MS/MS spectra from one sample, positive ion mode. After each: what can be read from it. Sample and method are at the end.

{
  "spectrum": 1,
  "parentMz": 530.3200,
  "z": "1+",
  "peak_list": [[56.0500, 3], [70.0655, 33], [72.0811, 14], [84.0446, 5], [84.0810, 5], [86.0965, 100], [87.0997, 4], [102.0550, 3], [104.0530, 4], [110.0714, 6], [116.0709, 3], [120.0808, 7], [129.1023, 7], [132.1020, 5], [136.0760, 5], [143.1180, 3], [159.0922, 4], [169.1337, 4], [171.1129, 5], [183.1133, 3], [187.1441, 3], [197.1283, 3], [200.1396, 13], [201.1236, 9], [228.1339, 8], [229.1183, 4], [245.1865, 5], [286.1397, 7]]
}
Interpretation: Best ion formula, uncertain: C24H44N5O8+. This scan alone may not settle the call. Confidence 0.83. tR 3.3 min.
Assigned peaks: 70.0655: C4H8N+; 72.0811: C4H10N+; 84.0446: C4H6NO+; 84.0810: C5H10N+; 86.0965: C5H12N+; 110.0714: C5H8N3+; 120.0808: C8H10N+; 132.1020: C6H14NO2+; 136.0760: C8H10NO+; 159.0922: C10H11N2+; 171.1129: C8H15N2O2+; 200.1396: C9H18N3O2+; 201.1236: C9H17N2O3+; 228.1339: C10H18N3O3+; 245.1865: C12H25N2O3+; 286.1397: C12H20N3O5+

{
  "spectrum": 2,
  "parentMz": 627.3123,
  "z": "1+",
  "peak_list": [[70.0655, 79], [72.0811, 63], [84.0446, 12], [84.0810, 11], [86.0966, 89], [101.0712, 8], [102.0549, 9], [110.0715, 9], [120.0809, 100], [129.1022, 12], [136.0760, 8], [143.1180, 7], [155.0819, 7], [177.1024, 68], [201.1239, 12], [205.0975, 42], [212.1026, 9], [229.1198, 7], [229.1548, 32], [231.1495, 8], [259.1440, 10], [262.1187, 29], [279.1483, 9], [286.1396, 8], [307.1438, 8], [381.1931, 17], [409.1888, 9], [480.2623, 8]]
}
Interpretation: Small ions: 155.0819 C7H11N2O2+, 143.1180 C7H15N2O+, 136.0760 C8H10NO+, 120.0809 C8H10N+, 110.0715 C5H8N3+, 102.0549 C4H8NO2+, 101.0712 C4H9N2O+, 86.0966 C5H12N+, 84.0810 C5H10N+, 84.0446 C4H6NO+, 72.0811 C4H10N+, 70.0655 C4H8N+. tR 3.3 min.

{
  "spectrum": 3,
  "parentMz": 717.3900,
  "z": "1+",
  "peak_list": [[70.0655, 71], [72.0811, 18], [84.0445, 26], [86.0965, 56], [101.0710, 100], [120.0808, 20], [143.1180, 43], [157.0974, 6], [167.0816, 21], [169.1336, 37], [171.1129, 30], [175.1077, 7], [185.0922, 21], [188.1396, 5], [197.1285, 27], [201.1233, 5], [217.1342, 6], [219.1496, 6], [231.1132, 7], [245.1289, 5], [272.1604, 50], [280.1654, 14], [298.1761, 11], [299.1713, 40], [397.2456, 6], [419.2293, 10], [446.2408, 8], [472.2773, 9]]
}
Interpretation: Ion C34H53N8O9+, likely [M+H]+ of C34H52N8O9; structure open. Confidence 0.74. tR 3.3 min.
Assigned peaks: 70.0655: C4H8N+; 72.0811: C4H10N+; 84.0445: C4H6NO+; 86.0965: C5H12N+; 101.0710: C4H9N2O+; 120.0808: C8H10N+; 143.1180: C7H15N2O+; 157.0974: C7H13N2O2+; 167.0816: C8H11N2O2+; 169.1336: C9H17N2O+; 171.1129: C8H15N2O2+; 175.1077: C7H15N2O3+; 185.0922: C8H13N2O3+; 188.1396: C8H18N3O2+; 197.1285: C10H17N2O2+; 201.1233: C9H17N2O3+; 217.1342: C13H17N2O+; 219.1496: C13H19N2O+; 231.1132: C13H15N2O2+; 245.1289: C14H17N2O2+; 272.1604: C12H22N3O4+; 280.1654: C14H22N3O3+; 298.1761: C14H24N3O4+; 472.2773: C21H38N5O7+

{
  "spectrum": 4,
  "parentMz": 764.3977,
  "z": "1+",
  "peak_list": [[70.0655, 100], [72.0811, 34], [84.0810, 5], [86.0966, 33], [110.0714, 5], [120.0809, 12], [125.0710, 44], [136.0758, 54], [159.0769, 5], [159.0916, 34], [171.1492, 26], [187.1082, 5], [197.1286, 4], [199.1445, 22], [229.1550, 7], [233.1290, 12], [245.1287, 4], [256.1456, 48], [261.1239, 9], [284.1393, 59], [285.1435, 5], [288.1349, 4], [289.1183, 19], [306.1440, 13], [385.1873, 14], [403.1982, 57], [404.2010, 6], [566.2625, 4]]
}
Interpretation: Likely CC(C)C(N)C(=O)NC(C(=O)NC(Cc1ccc(O)cc1)C(=O)N1CCCC1C(=O)NC(Cc1c[nH]c2ccccc12)C(=O)NC(C(=O)O)C(C)O)C(C)C or a close isomer (C39H53N7O9, [M+H]+). Confidence 0.77. tR 3.3 min.
Chance of each structure for C39H53N7O9 [M+H]+: CC(C)C(N)C(=O)NC(C(=O)NC(Cc1ccc(O)cc1)C(=O)N1CCCC1C(=O)NC(Cc1c[nH]c2ccccc12)C(=O)NC(C(=O)O)C(C)O)C(C)C (77%); other (23%)
Assigned peaks: 70.0655: C4H8N+; 72.0811: C4H10N+; 84.0810: C5H10N+; 86.0966: C5H12N+; 110.0714: C5H8N3+; 120.0809: C8H10N+; 125.0710: C6H9N2O+; 136.0758: C8H10NO+; 159.0769: C6H11N2O3+; 159.0916: C10H11N2+; 171.1492: C9H19N2O+; 187.1082: C8H15N2O3+; 197.1286: C10H17N2O2+; 199.1445: C10H19N2O2+; 229.1550: C11H21N2O3+; 233.1290: C13H17N2O2+; 245.1287: C14H17N2O2+; 256.1456: C15H18N3O+; 261.1239: C14H17N2O3+; 284.1393: C16H18N3O2+; 288.1349: C15H18N3O3+; 289.1183: C15H17N2O4+; 566.2625: C29H36N5O7+

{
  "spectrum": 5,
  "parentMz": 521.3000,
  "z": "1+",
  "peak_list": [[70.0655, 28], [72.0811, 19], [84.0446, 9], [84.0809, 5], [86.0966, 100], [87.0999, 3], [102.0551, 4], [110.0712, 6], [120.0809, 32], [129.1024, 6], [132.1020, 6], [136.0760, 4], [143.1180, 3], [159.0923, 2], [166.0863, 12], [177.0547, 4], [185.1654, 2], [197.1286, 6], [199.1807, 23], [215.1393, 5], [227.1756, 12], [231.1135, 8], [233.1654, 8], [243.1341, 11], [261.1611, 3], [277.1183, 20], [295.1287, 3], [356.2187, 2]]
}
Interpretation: Formula candidates: C31H41N2O5+ (score 0.22, explains 97%). Small ions: 132.1020 C6H14NO2+, 120.0809 C8H10N+, 110.0712 C5H8N3+, 86.0966 C5H12N+, 84.0446 C4H6NO+, 72.0811 C4H10N+, 70.0655 C4H8N+. tR 3.3 min.

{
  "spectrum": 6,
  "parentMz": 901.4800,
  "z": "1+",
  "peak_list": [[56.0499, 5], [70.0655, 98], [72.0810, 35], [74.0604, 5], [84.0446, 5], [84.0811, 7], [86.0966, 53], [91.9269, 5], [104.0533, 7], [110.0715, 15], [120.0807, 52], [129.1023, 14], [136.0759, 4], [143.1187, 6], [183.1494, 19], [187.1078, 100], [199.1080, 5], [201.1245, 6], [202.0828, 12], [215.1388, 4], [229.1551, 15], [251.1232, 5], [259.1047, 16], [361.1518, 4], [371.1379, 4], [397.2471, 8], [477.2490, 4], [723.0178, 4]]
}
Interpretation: Best ion formula, uncertain: C42H65N10O12+. This ion alone may not settle the call. Confidence 0.52. tR 3.3 min.
Assigned peaks: 56.0499: C3H6N+; 70.0655: C4H8N+; 72.0810: C4H10N+; 74.0604: C3H8NO+; 84.0446: C4H6NO+; 84.0811: C5H10N+; 86.0966: C5H12N+; 110.0715: C5H8N3+; 120.0807: C8H10N+; 136.0759: C8H10NO+; 143.1187: C7H15N2O+; 183.1494: C10H19N2O+; 187.1078: C8H15N2O3+; 199.1080: C9H15N2O3+; 201.1245: C9H17N2O3+; 215.1388: C10H19N2O3+; 229.1551: C11H21N2O3+; 251.1232: C9H19N2O6+

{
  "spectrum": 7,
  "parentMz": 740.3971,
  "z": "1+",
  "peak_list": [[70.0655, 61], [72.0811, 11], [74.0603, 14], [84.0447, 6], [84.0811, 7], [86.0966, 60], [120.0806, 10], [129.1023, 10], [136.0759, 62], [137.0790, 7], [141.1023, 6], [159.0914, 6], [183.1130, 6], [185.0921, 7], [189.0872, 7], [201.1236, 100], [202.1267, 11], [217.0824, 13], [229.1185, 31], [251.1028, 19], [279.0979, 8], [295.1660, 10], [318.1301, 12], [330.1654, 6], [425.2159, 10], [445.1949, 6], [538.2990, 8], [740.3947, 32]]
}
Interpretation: Best ion formula, uncertain: C35H55N7NaO9+. This ion alone may not settle the call. Confidence 0.67. tR 3.3 min.
Assigned peaks: 70.0655: C4H8N+; 72.0811: C4H10N+; 74.0603: C3H8NO+; 84.0447: C4H6NO+; 84.0811: C5H10N+; 86.0966: C5H12N+; 120.0806: C8H10N+; 136.0759: C8H10NO+; 141.1023: C7H13N2O+; 159.0914: C10H11N2+; 183.1130: C9H15N2O2+; 185.0921: C8H13N2O3+; 189.0872: C7H13N2O4+; 201.1236: C9H17N2O3+; 217.0824: C8H13N2O5+; 229.1185: C10H17N2O4+; 740.3947: C35H55N7NaO9+ precursor

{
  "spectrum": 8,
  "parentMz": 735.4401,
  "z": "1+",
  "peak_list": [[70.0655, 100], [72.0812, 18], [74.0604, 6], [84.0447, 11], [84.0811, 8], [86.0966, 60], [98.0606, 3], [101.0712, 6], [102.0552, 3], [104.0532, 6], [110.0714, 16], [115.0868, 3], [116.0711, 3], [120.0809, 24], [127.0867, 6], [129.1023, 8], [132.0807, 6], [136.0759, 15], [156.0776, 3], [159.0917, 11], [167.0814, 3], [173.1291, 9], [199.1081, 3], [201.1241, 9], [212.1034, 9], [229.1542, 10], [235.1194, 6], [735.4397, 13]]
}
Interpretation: Small ions: 159.0917 C10H11N2+, 136.0759 C8H10NO+, 132.0807 C9H10N+, 127.0867 C6H11N2O+, 120.0809 C8H10N+, 110.0714 C5H8N3+, 101.0712 C4H9N2O+, 86.0966 C5H12N+, 84.0811 C5H10N+, 84.0447 C4H6NO+, 74.0604 C3H8NO+, 72.0812 C4H10N+, 70.0655 C4H8N+. tR 3.3 min.

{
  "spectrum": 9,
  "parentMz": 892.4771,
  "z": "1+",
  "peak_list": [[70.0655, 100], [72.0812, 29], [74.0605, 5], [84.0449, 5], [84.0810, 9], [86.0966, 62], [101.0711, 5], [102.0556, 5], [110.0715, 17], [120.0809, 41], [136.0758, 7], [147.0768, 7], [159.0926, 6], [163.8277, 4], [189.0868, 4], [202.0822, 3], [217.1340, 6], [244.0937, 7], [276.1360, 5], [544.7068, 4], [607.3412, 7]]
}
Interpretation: Small ions: 147.0768 C5H11N2O3+, 136.0758 C8H10NO+, 120.0809 C8H10N+, 110.0715 C5H8N3+, 102.0556 C4H8NO2+, 86.0966 C5H12N+, 84.0810 C5H10N+, 74.0605 C3H8NO+, 72.0812 C4H10N+, 70.0655 C4H8N+. tR 3.3 min.

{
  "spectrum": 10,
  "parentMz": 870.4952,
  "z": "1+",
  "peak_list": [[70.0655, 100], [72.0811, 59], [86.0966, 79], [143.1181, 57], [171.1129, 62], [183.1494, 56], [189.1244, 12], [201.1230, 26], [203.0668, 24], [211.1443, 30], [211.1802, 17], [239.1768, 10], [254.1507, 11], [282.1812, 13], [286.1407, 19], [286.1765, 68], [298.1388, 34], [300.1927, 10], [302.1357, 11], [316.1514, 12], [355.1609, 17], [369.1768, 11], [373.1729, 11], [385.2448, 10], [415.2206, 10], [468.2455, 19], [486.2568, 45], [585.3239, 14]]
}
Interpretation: Best ion formula, uncertain: C39H68N9O13+. This ion alone may not settle the call. Confidence 0.51. tR 3.3 min.
Assigned peaks: 70.0655: C4H8N+; 72.0811: C4H10N+; 86.0966: C5H12N+; 143.1181: C7H15N2O+; 171.1129: C8H15N2O2+; 183.1494: C10H19N2O+; 189.1244: C8H17N2O3+; 201.1230: C9H17N2O3+; 211.1443: C11H19N2O2+; 211.1802: C12H23N2O+; 254.1507: C12H20N3O3+; 282.1812: C14H24N3O3+

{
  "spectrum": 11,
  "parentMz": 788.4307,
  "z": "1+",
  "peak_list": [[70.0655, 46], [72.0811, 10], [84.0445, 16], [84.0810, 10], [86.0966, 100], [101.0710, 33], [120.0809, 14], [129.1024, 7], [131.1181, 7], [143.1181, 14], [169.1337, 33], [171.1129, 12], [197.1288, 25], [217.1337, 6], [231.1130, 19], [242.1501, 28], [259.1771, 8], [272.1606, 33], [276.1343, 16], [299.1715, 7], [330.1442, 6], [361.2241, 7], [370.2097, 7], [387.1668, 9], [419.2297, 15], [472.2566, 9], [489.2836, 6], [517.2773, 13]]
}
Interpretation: Ion C37H58N9O10+, likely [M+H]+ of C37H57N9O10; structure open. Class: Polypeptides. Confidence 0.80. tR 3.4 min.
Assigned peaks: 70.0655: C4H8N+; 72.0811: C4H10N+; 84.0445: C4H6NO+; 84.0810: C5H10N+; 86.0966: C5H12N+; 101.0710: C4H9N2O+; 120.0809: C8H10N+; 131.1181: C6H15N2O+; 143.1181: C7H15N2O+; 169.1337: C9H17N2O+; 171.1129: C8H15N2O2+; 197.1288: C10H17N2O2+; 217.1337: C13H17N2O+; 231.1130: C13H15N2O2+; 242.1501: C11H20N3O3+; 259.1771: C11H23N4O3+; 272.1606: C12H22N3O4+; 276.1343: C14H18N3O3+; 330.1442: C17H20N3O4+

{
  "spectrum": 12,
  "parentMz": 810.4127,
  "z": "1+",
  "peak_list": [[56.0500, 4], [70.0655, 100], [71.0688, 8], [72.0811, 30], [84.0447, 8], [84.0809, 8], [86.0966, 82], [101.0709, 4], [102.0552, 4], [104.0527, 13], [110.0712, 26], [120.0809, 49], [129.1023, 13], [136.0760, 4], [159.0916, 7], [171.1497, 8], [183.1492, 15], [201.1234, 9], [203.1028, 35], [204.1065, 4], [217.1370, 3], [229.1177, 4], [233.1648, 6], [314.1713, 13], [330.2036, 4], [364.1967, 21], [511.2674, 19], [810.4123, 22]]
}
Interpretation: Ion C37H57N9NaO10+, likely [M+Na]+ of C37H57N9O10; structure open. This ion alone may not settle the call. Confidence 0.75. tR 3.4 min.
Assigned peaks: 70.0655: C4H8N+; 72.0811: C4H10N+; 84.0447: C4H6NO+; 84.0809: C5H10N+; 86.0966: C5H12N+; 102.0552: C4H8NO2+; 110.0712: C5H8N3+; 120.0809: C8H10N+; 136.0760: C8H10NO+; 159.0916: C10H11N2+; 171.1497: C9H19N2O+; 183.1492: C10H19N2O+; 201.1234: C9H17N2O3+; 203.1028: C8H15N2O4+; 233.1648: C14H21N2O+; 810.4123: C37H57N9NaO10+ precursor

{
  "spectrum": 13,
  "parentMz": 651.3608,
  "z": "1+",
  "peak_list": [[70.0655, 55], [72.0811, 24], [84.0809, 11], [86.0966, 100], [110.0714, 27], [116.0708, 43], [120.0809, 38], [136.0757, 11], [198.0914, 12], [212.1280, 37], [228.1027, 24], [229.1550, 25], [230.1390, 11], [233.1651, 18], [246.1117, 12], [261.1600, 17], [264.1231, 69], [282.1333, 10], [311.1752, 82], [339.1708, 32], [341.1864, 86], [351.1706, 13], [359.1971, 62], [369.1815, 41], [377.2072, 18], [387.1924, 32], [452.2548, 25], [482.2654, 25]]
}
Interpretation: Best ion formula, uncertain: C32H51N4O10+. Confidence 0.64. tR 3.4 min.
Assigned peaks: 70.0655: C4H8N+; 72.0811: C4H10N+; 84.0809: C5H10N+; 86.0966: C5H12N+; 110.0714: C5H8N3+; 116.0708: C5H10NO2+; 120.0809: C8H10N+; 136.0757: C8H10NO+; 198.0914: C13H12NO+; 212.1280: C11H18NO3+; 228.1027: C14H14NO2+; 229.1550: C11H21N2O3+; 230.1390: C11H20NO4+; 233.1651: C14H21N2O+; 261.1600: C15H21N2O2+; 264.1231: C14H18NO4+; 282.1333: C14H20NO5+; 311.1752: C19H23N2O2+; 339.1708: C20H23N2O3+; 341.1864: C20H25N2O3+; 351.1706: C21H23N2O3+; 359.1971: C20H27N2O4+; 369.1815: C21H25N2O4+; 377.2072: C20H29N2O5+; 387.1924: C21H27N2O5+; 452.2548: C28H36O5+•; 482.2654: C29H38O6+•

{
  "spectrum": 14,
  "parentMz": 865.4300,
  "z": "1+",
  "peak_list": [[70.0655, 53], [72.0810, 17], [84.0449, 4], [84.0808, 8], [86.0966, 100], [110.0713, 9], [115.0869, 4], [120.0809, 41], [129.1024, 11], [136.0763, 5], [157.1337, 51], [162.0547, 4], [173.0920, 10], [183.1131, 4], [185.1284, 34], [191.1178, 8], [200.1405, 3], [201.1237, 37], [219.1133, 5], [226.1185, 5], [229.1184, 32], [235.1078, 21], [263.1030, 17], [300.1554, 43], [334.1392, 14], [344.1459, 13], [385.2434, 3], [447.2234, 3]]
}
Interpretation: Best ion formula, uncertain: C39H61N8O14+. Confidence 0.65. tR 3.4 min.
Assigned peaks: 70.0655: C4H8N+; 72.0810: C4H10N+; 84.0808: C5H10N+; 86.0966: C5H12N+; 110.0713: C5H8N3+; 115.0869: C5H11N2O+; 120.0809: C8H10N+; 136.0763: C8H10NO+; 157.1337: C8H17N2O+; 173.0920: C7H13N2O3+; 185.1284: C9H17N2O2+; 191.1178: C11H15N2O+; 201.1237: C9H17N2O3+; 219.1133: C12H15N2O2+; 226.1185: C10H16N3O3+; 229.1184: C10H17N2O4+; 235.1078: C12H15N2O3+; 300.1554: C13H22N3O5+; 334.1392: C16H20N3O5+

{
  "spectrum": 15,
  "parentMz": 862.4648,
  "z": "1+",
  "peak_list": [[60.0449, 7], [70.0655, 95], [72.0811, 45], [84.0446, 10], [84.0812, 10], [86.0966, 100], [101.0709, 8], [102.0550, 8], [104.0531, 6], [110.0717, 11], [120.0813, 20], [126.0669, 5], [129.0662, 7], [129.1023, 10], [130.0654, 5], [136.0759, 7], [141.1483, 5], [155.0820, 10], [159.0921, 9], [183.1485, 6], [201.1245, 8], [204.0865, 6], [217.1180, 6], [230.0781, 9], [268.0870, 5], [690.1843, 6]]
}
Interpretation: Small ions: 159.0921 C10H11N2+, 155.0820 C7H11N2O2+, 136.0759 C8H10NO+, 129.0662 C5H9N2O2+, 120.0813 C8H10N+, 102.0550 C4H8NO2+, 101.0709 C4H9N2O+, 86.0966 C5H12N+, 84.0812 C5H10N+, 84.0446 C4H6NO+, 72.0811 C4H10N+, 70.0655 C4H8N+, 60.0449 C2H6NO+. tR 3.4 min.

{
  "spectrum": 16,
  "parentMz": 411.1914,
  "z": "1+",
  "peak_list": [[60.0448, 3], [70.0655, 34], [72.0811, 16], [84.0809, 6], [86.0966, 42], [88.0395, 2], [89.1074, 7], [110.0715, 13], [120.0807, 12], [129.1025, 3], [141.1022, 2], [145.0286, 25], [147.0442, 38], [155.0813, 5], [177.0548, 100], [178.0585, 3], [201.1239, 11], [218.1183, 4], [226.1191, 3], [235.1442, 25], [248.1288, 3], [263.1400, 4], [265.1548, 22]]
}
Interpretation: Tentatively COc1cc(C=CC(=O)NCCCCNC(=O)C=Cc2ccc(O)cc2)ccc1O (C23H26N2O5, [M+H]+). Confidence 0.61. tR 3.4 min.
Chance of each structure for C23H26N2O5 [M+H]+: COc1cc(C=CC(=O)NCCCCNC(=O)C=Cc2ccc(O)cc2)ccc1O (61%); Coumaroyl feruloylputrescine, COc1cc(C=CC(=O)N(CCCCN)C(=O)C=Cc2ccc(O)cc2)ccc1O (9%); other (30%)
Assigned peaks: 70.0655: C4H8N+; 72.0811: C4H10N+; 84.0809: C5H10N+; 86.0966: C5H12N+; 89.1074: C4H13N2+; 120.0807: C8H10N+; 145.0286: C9H5O2+; 147.0442: C9H7O2+; 155.0813: C7H11N2O2+; 177.0548: C10H9O3+; 201.1239: C9H17N2O3+; 218.1183: C13H16NO2+; 235.1442: C13H19N2O2+; 265.1548: C14H21N2O3+

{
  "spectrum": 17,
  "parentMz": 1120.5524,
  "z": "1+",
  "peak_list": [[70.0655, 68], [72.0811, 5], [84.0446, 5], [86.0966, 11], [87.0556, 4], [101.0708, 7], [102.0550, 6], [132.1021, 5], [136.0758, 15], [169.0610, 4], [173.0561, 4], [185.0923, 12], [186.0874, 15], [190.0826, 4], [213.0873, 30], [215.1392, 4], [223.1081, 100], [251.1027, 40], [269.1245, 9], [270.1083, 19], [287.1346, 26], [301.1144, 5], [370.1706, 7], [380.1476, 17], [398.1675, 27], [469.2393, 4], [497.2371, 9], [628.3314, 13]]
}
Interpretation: Small ions: 136.0758 C8H10NO+, 102.0550 C4H8NO2+, 101.0708 C4H9N2O+, 86.0966 C5H12N+, 84.0446 C4H6NO+, 70.0655 C4H8N+. tR 3.4 min.

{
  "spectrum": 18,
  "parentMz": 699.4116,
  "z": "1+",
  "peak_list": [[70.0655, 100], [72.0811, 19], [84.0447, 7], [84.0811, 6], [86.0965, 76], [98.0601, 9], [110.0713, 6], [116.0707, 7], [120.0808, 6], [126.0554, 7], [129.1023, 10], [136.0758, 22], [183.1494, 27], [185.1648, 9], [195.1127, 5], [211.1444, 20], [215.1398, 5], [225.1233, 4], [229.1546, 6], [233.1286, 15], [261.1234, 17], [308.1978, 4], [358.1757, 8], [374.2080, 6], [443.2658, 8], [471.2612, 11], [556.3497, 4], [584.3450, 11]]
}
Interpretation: Ion C36H55N6O8+, likely [M+H]+ of C36H54N6O8; structure open. Class: Polypeptides. Confidence 0.85. tR 3.4 min.
Assigned peaks: 70.0655: C4H8N+; 72.0811: C4H10N+; 84.0447: C4H6NO+; 84.0811: C5H10N+; 86.0965: C5H12N+; 98.0601: C5H8NO+; 110.0713: C5H8N3+; 116.0707: C5H10NO2+; 120.0808: C8H10N+; 126.0554: C6H8NO2+; 136.0758: C8H10NO+; 183.1494: C10H19N2O+; 185.1648: C10H21N2O+; 195.1127: C10H15N2O2+; 211.1444: C11H19N2O2+; 215.1398: C10H19N2O3+; 225.1233: C11H17N2O3+; 229.1546: C11H21N2O3+; 233.1286: C13H17N2O2+; 261.1234: C14H17N2O3+; 308.1978: C16H26N3O3+; 358.1757: C19H24N3O4+; 374.2080: C20H28N3O4+; 471.2612: C25H35N4O5+; 556.3497: C30H46N5O5+; 584.3450: C31H46N5O6+

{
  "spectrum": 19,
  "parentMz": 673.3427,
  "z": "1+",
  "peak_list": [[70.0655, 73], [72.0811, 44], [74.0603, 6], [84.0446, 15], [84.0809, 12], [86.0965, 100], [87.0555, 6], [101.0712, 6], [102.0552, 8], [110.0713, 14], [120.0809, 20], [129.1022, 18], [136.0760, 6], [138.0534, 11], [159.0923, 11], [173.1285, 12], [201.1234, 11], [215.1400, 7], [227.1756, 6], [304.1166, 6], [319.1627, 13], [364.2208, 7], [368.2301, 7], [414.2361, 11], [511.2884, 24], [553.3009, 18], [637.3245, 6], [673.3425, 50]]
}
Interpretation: Best ion formula, uncertain: C32H50N4NaO10+. Confidence 0.71. tR 3.4 min.
Assigned peaks: 70.0655: C4H8N+; 72.0811: C4H10N+; 74.0603: C3H8NO+; 84.0446: C4H6NO+; 84.0809: C5H10N+; 86.0965: C5H12N+; 87.0555: C3H7N2O+; 101.0712: C4H9N2O+; 102.0552: C4H8NO2+; 110.0713: C5H8N3+; 120.0809: C8H10N+; 136.0760: C8H10NO+; 138.0534: C5H9NNaO2+; 159.0923: C10H11N2+; 173.1285: C8H17N2O2+; 201.1234: C9H17N2O3+; 227.1756: C12H23N2O2+; 304.1166: C14H19NNaO5+; 364.2208: C17H31N3NaO4+; 368.2301: C20H31N3NaO2+; 414.2361: C21H33N3NaO4+; 673.3425: C32H50N4NaO10+ precursor

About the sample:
Species: Mus musculus
Mass spectrometer: Q Exactive
Material: jejunum
Method: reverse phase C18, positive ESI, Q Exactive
Extract: methanol-water (1:1)
Study: ABX 3D Mouse Plates 1-16
Accession: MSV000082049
